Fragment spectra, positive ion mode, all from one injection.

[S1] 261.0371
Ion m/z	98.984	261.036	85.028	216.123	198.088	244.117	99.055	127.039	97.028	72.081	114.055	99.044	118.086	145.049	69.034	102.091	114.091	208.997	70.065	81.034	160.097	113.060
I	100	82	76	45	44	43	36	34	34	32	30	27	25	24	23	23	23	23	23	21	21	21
Neutral losses: C6H10O5 to 98.984. Low-mass fragments fit 127.039 C6H7O3+, 114.055 C5H8NO2+, 99.055 C4H7N2O+, 99.044 C5H7O2+, 97.028 C5H5O2+, 85.028 C4H5O2+, 81.034 C5H5O+, 70.065 C4H8N+, 69.034 C4H5O+. Formula: undetermined. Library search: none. Retention time: 0.3 min.

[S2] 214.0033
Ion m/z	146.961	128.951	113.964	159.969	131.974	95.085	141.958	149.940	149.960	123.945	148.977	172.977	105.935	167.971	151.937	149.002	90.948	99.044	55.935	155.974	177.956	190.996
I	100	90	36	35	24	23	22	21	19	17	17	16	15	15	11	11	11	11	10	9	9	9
Likely inorganic or metal-containing ion. (p = 0.80). Retention time: 0.4 min.

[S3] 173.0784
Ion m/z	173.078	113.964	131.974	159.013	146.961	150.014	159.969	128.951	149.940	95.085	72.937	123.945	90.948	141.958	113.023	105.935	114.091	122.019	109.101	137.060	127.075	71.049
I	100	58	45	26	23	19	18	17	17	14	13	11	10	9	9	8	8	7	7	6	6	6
Likely inorganic or metal-containing ion. This scan alone may not settle the call. (p = 0.78). Retention time: 0.4 min.

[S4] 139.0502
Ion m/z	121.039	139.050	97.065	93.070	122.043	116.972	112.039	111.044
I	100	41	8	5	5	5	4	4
[M+H]+ of C6H6N2O2; best candidate, uncertain: Urocanic acid, O=C(O)C=Cc1cnc[nH]1. (p = 0.63). Retention time: 0.4 min.
Chance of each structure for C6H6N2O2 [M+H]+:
Urocanic acid, O=C(O)C=Cc1cnc[nH]1 (0.63)
not listed (0.37)
Peaks:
139.050 = C6H7N2O2+ (precursor)
121.039 = C6H5N2O+
112.039 = C5H6NO2+

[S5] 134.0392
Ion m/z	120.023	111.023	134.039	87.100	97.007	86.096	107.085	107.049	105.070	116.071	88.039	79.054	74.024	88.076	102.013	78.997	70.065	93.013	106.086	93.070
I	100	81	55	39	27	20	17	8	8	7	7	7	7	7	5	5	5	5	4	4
Formula: undetermined. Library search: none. Retention time: 0.4 min.

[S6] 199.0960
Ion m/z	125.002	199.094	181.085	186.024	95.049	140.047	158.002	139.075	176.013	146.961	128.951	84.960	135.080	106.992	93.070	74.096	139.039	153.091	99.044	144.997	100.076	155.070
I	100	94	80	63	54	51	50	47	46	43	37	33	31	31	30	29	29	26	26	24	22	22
Neutral losses: H2O to 181.085, CH2O2 to 153.091, C2H4O2 to 139.075, CH2O2 + H2O to 135.080. Low-mass fragments fit 155.070 C8H11O3+, 139.039 C7H7O3+, 135.080 C9H11O+, 99.044 C5H7O2+, 95.049 C6H7O+, 93.070 C7H9+. Formula: undetermined. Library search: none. Retention time: 0.4 min.

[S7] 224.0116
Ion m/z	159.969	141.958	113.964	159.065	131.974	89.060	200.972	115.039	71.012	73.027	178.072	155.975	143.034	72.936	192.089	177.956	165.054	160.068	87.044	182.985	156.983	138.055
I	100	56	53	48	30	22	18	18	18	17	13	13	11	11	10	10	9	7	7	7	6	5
Probably not a sample metabolite as such: iron adduct ion, FeC7H10N3O2+. (p = 0.86). Retention time: 0.4 min.

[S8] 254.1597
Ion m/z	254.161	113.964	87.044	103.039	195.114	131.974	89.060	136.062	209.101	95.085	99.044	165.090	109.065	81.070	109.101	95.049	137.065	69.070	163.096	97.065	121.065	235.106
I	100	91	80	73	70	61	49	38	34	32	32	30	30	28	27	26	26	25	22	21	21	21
Ion formula probably C10H24NO6+. (p = 0.56). Retention time: 0.4 min.
Peaks:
254.161 = C10H24NO6+ (precursor)
209.101 = C8H17O6+
165.090 = C10H13O2+
163.096 = C7H15O4+
121.065 = C8H9O+
109.101 = C8H13+
109.065 = C7H9O+
103.039 = C4H7O3+
99.044 = C5H7O2+
97.065 = C6H9O+
95.085 = C7H11+
95.049 = C6H7O+
89.060 = C4H9O2+
87.044 = C4H7O2+
81.070 = C6H9+
69.070 = C5H9+

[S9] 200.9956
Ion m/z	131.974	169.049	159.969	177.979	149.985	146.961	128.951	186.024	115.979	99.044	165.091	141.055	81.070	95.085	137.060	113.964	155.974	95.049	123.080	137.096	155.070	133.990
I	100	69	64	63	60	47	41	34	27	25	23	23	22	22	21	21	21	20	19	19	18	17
Probably not a sample metabolite as such: iron adduct ion, FeC5H9N2O3+. This scan alone may not settle the call. (p = 0.91). Retention time: 0.4 min.

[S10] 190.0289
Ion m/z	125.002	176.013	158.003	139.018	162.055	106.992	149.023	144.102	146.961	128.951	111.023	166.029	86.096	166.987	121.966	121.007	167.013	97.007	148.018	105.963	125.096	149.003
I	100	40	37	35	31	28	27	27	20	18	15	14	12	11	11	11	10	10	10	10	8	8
Neutral losses: CH4O to 158.003, C5H8 to 121.966. Formula: undetermined. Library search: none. Retention time: 0.4 min.

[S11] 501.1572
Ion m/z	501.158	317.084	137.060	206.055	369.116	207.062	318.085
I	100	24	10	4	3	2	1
[M+Na]+ of C20H30O13; a weak lead is COc1cc(OC)c(OC2OC(COC3OCC(O)(CO)C3O)C(O)C(O)C2O)c(OC)c1 or something close to it. Class: Organooxygen compounds. (p = 0.51). Retention time: 0.5 min.
Peaks:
501.158 = C20H30NaO13+ (precursor)
369.116 = C15H22NaO9+
317.084 = C11H18NaO9+
207.062 = C9H12NaO4+
206.055 = C9H11NaO4+•
137.060 = C8H9O2+

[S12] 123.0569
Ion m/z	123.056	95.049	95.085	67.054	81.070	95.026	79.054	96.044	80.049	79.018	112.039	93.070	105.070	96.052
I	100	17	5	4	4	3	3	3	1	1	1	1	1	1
Neutral losses: C2H4 to 95.026. Low-mass fragments fit 96.044 C5H6NO+, 95.049 C6H7O+, 80.049 C5H6N+, 79.054 C6H7+, 79.018 C5H3O+, 67.054 C5H7+. Formula: undetermined. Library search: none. Retention time: 0.5 min.

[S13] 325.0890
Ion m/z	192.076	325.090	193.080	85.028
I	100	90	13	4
The ion is C13H18NaO8+. Another ion of the same compound would help confirm this. Retention time: 0.5 min.

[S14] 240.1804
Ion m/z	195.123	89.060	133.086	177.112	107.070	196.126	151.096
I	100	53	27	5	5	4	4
Likely 3,6,9,12-Tetraoxatetradecan-1-ol, CCOCCOCCOCCOCCO (C10H22O5, [M+NH4]+). Class: Organooxygen compounds. (p = 0.73). Retention time: 0.5 min.
Chance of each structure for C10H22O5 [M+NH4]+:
3,6,9,12-Tetraoxatetradecan-1-ol, CCOCCOCCOCCOCCO (0.73)
not listed (0.27)
Peaks:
195.123 = C8H19O5+
177.112 = C8H17O4+
151.096 = C6H15O4+
107.070 = C4H11O3+
89.060 = C4H9O2+

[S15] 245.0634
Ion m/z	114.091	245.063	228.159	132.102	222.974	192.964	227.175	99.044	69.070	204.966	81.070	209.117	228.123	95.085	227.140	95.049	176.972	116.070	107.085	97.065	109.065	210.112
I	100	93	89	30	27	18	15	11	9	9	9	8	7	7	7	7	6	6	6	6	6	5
Ion formula probably C8H14NaO7+. Another ion of the same compound would help confirm this. Retention time: 0.5 min.

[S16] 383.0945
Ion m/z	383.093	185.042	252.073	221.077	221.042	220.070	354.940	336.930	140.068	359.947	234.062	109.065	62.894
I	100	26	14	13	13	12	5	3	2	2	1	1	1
Ion formula probably C15H20NaO10+. This scan alone may not settle the call. (p = 0.88). Retention time: 0.6 min.
Chance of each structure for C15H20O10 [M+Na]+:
Glucosyringic acid, COc1cc(C(=O)O)cc(OC)c1OC1OC(CO)C(O)C(O)C1O (0.04)
Benzoic acid + 1O, 2MeO, O-Hex, COc1cc(C(=O)OC2OC(CO)C(O)C(O)C2O)cc(OC)c1O (0.03)
COc1cc(C(=O)OC2C(O)C(O)C(O)C(O)C2O)cc(OC)c1O (0.03)
not listed (0.90)
Peaks:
383.093 = C15H20NaO10+ (precursor)
221.042 = C9H10NaO5+
220.070 = C10H13NaO4+•
185.042 = C6H10NaO5+
109.065 = C7H9O+

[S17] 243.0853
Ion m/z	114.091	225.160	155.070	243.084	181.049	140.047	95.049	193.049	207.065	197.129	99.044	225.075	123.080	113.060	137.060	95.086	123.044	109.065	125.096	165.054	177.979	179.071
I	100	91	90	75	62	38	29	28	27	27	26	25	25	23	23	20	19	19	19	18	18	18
Neutral losses: H2O to 225.075, 2 H2O to 207.065, CH2O2 + H2O to 179.071. Low-mass fragments fit 155.070 C8H11O3+, 125.096 C8H13O+, 123.080 C8H11O+, 123.044 C7H7O2+, 113.060 C6H9O2+, 109.065 C7H9O+, 99.044 C5H7O2+, 95.086 C7H11+, 95.049 C6H7O+. Formula: undetermined. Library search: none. Retention time: 0.6 min.

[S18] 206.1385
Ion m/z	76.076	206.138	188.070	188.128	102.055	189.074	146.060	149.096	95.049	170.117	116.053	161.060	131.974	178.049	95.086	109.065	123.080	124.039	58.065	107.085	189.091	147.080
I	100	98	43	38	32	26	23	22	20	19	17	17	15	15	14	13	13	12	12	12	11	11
[M+H]+ of C9H19NO4; probably Dexpanthenol, CC(C)(CO)C(O)C(=O)NCCCO or a near isomer. Retention time: 0.6 min.

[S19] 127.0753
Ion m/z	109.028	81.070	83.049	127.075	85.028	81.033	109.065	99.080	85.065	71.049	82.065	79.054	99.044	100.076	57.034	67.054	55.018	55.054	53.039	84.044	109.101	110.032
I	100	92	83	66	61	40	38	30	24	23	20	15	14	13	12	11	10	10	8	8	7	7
C7H11O2+; most likely C7H10O2 as [M+H]+. No structure assigned. (p = 0.80). Retention time: 0.6 min.
Peaks:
127.075 = C7H11O2+ (precursor)
109.065 = C7H9O+
99.080 = C6H11O+
99.044 = C5H7O2+
85.065 = C5H9O+
85.028 = C4H5O2+
83.049 = C5H7O+
81.070 = C6H9+
81.033 = C5H5O+
79.054 = C6H7+
71.049 = C4H7O+
67.054 = C5H7+
57.034 = C3H5O+
55.054 = C4H7+
55.018 = C3H3O+
53.039 = C4H5+

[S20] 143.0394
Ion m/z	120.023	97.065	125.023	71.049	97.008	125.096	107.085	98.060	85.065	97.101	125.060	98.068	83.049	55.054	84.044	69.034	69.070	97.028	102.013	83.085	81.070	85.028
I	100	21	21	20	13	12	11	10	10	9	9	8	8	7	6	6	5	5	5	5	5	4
Low-mass fragments fit 98.060 C5H8NO+, 97.065 C6H9O+, 84.044 C4H6NO+, 83.049 C5H7O+, 71.049 C4H7O+, 69.070 C5H9+, 69.034 C4H5O+. Formula: undetermined. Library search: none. Retention time: 0.6 min.

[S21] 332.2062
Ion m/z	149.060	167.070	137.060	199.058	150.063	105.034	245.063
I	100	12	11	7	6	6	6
C16H30NO6+; most likely C16H26O6 as [M+NH4]+. No structure assigned. This scan alone may not settle the call. (p = 0.71). Retention time: 0.6 min.
Peaks:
167.070 = C9H11O3+
149.060 = C9H9O2+
137.060 = C8H9O2+
105.034 = C7H5O+

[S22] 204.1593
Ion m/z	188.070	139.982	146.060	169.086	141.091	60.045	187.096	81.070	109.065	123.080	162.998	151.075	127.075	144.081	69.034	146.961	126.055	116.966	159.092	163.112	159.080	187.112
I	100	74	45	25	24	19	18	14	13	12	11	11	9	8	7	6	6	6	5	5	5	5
Ion formula probably C10H22NO3+. Another ion of the same compound would help confirm this. Much of the strong signal is not assigned to this ion. Retention time: 0.6 min.

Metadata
Source given for the study: built environment
Acquired on: Q Exactive
Study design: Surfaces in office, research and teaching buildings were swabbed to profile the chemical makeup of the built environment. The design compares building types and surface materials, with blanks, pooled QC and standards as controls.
Extract: 50% ethanol
Method: C18 positive ESI Q Exactive Plus
Material: linoleum surface swab
Setting: office building
Surface location: floor_addIfOfficeOrLab
Data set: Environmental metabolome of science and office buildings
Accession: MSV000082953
